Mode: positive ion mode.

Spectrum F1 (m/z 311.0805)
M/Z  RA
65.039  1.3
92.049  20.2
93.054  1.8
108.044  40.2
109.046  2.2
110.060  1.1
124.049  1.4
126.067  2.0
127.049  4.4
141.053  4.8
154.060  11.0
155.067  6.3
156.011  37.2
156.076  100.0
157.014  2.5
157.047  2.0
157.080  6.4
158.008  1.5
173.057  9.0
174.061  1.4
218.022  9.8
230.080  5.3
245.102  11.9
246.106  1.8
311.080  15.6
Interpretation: Likely Sulfadimethoxine, COc1cc(NS(=O)(=O)c2ccc(N)cc2)nc(OC)n1 (C12H14N4O4S, [M+H]+). Class: Benzene and substituted derivatives. Estimated probability 0.79. RT = 4.3 min.
Peak formulas, by exact mass: 92.049 = C6H6N+; 108.044 = C6H6NO+; 127.049 = C5H7N2O2+; 154.060 = C6H8N3O2+; 156.011 = C6H6NO2S+; 156.076 = C6H10N3O2+; 218.022 = C6H8N3O4S+ (C6H7N lost); 245.102 = C12H13N4O2+ (H2O2S lost); 311.080 = precursor
Chance of each structure for C12H14N4O4S [M+H]+: Sulfadimethoxine, COc1cc(NS(=O)(=O)c2ccc(N)cc2)nc(OC)n1: 0.79; sulphamoprine, COc1cc(OC)nc(NS(=O)(=O)c2ccc(N)cc2)n1: 0.09; Sulfadoxine, COc1ncnc(NS(=O)(=O)c2ccc(N)cc2)c1OC: 0.05; other: 0.07

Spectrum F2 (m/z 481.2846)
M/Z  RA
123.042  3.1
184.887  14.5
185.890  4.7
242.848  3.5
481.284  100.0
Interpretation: The ion is C28H43NaO3P+. This ion alone may not settle the call. RT = 9.7 min

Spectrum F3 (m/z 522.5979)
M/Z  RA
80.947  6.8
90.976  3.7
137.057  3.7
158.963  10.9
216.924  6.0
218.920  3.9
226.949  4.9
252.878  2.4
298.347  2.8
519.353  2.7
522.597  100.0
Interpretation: Likely inorganic or metal-containing ion. Estimated probability 0.80. RT = 10.8 min

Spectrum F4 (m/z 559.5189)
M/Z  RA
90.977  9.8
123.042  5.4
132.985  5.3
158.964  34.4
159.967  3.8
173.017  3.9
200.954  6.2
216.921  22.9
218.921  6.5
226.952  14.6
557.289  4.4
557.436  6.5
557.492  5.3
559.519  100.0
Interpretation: Likely inorganic or metal-containing ion. Estimated probability 0.80. RT = 11.1 min

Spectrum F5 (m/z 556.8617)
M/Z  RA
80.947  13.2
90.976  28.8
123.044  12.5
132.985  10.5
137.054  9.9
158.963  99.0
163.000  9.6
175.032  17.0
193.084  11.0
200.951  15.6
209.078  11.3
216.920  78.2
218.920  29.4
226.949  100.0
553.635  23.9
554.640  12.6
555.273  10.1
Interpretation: Likely inorganic or metal-containing ion. Estimated probability 0.80. RT = 11.4 min

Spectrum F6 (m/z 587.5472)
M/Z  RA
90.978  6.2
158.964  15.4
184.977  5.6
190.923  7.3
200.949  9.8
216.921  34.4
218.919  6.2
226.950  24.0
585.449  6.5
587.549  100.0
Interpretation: Likely inorganic or metal-containing ion. Estimated probability 0.80. RT = 11.4 min

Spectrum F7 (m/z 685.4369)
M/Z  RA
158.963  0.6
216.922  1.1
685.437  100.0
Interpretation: The ion is C42H63NaO4P+. This ion alone may not settle the call. RT = 11.5 min

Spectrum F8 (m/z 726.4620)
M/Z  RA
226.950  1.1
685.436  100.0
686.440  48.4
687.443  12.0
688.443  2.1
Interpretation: Tentative formulas, best first: C35H68NO14+, score 0.13. RT = 11.6 min

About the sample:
Acquired on: maXis
Sample: method: C18 RP-UHPLC maXis positive; run type: blank
Data set: Peanut powders and RUSF
Accession: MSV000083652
